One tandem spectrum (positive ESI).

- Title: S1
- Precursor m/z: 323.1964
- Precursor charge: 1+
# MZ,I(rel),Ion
70.0655,10,C4H8N+
72.0810,7,C4H10N+
74.0603,11,C3H8NO+
84.0808,48,C5H10N+
85.0648,13,C5H9O+
86.0601,15,C4H8NO+
86.0964,13,C5H12N+
110.0601,30,C6H8NO+
113.0708,9,C5H9N2O+
116.0710,8,C5H10NO2+
120.0810,31,C8H10N+
130.0866,61,C6H12NO2+
131.0819,20,C5H11N2O2+
159.0765,15,C6H11N2O3+
166.0862,29,C9H12NO2+
195.0877,7,
301.7085,7,
323.1962,100,C17H27N2O4+ (precursor)
//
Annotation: Best ion formula, uncertain: C17H27N2O4+. Elutes at 74 s.
